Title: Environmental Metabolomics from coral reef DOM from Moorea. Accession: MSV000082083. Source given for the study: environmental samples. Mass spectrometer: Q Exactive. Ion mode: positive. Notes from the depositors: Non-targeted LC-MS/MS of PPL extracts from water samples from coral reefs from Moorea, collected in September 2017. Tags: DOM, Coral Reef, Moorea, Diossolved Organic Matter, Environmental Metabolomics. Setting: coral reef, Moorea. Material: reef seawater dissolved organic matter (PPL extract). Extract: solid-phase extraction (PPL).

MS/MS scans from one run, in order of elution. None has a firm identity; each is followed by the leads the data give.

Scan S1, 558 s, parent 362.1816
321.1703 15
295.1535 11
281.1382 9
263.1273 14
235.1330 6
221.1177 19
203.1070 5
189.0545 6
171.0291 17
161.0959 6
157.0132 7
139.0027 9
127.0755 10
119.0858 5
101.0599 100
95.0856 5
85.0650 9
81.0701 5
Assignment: By mass alone: 171.0291 C7H7O5+, 127.0755 C7H11O2+, 101.0599 C5H9O2+, 95.0856 C7H11+, 85.0650 C5H9O+, 81.0701 C6H9+. Tentative formulas, best first: C16H28NO8+ (score 0.82, explains 91%). The first would be C16H24O8 as [M+NH4]+.

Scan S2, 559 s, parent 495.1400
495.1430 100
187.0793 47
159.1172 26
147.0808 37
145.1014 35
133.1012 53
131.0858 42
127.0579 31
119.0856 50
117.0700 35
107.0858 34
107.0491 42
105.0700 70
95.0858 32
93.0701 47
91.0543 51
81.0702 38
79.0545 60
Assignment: By mass alone: 133.1012 C10H13+, 131.0858 C10H11+, 119.0856 C9H11+, 107.0491 C7H7O+, 105.0700 C8H9+, 93.0701 C7H9+, 91.0543 C7H7+, 79.0545 C6H7+. Often a marker: 91.0543 (benzyl or tropylium); isomers are possible.

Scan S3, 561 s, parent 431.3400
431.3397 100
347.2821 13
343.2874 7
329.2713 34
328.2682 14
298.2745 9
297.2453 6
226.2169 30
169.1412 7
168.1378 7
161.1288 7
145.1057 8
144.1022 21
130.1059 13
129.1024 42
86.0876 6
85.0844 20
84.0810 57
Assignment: By mass alone: 161.1288 C7H17N2O2+, 144.1022 C7H14NO2+, 129.1024 C6H13N2O+, 84.0810 C5H10N+. Often a marker: 84.0810 (lysine or pipecolate immonium); isomers are possible. Tentative formulas, best first: C25H43N4O2+ (score 0.27, explains 67%).

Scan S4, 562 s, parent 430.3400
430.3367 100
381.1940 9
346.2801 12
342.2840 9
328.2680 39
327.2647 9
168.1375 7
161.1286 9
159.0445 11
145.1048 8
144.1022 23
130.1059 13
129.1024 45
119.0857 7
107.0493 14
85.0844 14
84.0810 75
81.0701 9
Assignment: By mass alone: 161.1286 C7H17N2O2+, 144.1022 C7H14NO2+, 129.1024 C6H13N2O+, 119.0857 C9H11+, 107.0493 C7H7O+, 84.0810 C5H10N+, 81.0701 C6H9+. Often a marker: 84.0810 (lysine or pipecolate immonium); isomers are possible.

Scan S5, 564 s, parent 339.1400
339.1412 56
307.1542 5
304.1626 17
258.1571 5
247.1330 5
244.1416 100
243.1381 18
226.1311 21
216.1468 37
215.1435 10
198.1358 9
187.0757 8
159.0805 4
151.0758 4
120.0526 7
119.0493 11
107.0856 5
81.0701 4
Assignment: Tentative formulas, best first: C12H23N2O9+ (score 0.27, explains 71%).

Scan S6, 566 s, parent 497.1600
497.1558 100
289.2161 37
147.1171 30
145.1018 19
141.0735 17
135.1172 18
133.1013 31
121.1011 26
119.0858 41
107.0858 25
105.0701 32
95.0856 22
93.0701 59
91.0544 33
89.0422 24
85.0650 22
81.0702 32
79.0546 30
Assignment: By mass alone: 147.1171 C11H15+, 133.1013 C10H13+, 119.0858 C9H11+, 105.0701 C8H9+, 93.0701 C7H9+, 91.0544 C7H7+, 81.0702 C6H9+, 79.0546 C6H7+. Often a marker: 91.0544 (benzyl or tropylium); isomers are possible. Tentative formulas, best first: C22H29N2O9S+ (score 0.09, explains 100%). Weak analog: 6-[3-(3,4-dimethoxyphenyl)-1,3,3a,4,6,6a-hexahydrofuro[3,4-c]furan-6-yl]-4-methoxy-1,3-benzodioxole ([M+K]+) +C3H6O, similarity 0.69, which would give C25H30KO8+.

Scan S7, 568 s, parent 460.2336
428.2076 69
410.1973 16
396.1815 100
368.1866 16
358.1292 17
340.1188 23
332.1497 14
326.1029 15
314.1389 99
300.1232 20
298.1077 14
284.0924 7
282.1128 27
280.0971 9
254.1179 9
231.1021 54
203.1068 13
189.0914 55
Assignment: Losses from the precursor: CH4O to 428.2076. Peaks explained: 396.1815 C23H26NO5+, 314.1389 C18H20NO4+. C25H34NO7+; most likely C25H33NO7 as [M+H]+. No structure assigned.

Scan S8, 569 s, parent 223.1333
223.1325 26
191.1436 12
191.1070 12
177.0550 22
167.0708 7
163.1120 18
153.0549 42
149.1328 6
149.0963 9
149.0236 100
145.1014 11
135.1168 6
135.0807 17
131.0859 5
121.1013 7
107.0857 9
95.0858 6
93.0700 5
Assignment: Losses from the precursor: CH4O to 191.1070, C2H4O2 to 163.1120. Assigned ions: 191.1070 C12H15O2+, 163.1120 C11H15O+, 153.0549 C8H9O3+, 149.0963 C10H13O+, 145.1014 C11H13+, 135.0807 C9H11O+. C13H19O3+; most likely C13H18O3 as [M+H]+. No structure assigned.

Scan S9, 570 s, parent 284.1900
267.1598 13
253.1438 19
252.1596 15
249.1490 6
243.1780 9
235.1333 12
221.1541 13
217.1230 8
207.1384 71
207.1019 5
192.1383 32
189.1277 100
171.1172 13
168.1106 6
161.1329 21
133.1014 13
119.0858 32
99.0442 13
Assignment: By mass alone: 161.1329 C12H17+, 133.1014 C10H13+, 119.0858 C9H11+.

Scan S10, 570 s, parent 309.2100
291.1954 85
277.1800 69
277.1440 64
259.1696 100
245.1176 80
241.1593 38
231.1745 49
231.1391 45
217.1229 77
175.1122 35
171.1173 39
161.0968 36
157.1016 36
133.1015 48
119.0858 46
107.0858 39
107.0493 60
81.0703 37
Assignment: By mass alone: 133.1015 C10H13+, 119.0858 C9H11+, 107.0858 C8H11+, 107.0493 C7H7O+, 81.0703 C6H9+.

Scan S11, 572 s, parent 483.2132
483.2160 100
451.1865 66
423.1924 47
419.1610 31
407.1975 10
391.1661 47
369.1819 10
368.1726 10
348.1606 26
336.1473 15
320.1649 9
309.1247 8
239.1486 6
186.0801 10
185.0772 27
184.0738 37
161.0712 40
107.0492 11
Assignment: Losses from the precursor: CH4O to 451.1865, C2H4O2 to 423.1924. By mass alone: 107.0492 C7H7O+. Tentative formulas, best first: C26H31N2O7+ (score 0.84, explains 96%).

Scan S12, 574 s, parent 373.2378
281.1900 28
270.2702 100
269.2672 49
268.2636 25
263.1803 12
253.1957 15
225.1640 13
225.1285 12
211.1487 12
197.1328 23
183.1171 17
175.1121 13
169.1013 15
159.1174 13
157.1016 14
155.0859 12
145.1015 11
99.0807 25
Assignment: Main product ions: 281.1900 C20H25O+, 197.1328 C15H17+, 183.1171 C14H15+, 99.0807 C6H11O+. Ion formula probably C23H33O4+.

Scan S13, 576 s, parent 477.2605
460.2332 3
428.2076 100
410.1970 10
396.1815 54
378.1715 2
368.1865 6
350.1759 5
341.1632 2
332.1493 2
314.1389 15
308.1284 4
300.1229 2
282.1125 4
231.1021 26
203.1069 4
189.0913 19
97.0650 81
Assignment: Ion formula probably C25H37N2O7+. This ion alone may not settle the call.

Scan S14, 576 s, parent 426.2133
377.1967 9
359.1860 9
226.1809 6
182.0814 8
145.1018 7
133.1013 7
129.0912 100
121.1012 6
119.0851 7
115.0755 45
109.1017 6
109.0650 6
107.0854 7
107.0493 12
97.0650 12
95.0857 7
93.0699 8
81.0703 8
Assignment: Ion formula probably C21H32NO8+. This ion alone may not settle the call.

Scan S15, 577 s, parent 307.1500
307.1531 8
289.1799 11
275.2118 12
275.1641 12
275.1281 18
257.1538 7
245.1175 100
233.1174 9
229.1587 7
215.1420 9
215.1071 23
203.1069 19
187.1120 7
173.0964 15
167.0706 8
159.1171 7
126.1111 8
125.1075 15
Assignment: By mass alone: 167.0706 C9H11O3+, 125.1075 C7H13N2+.
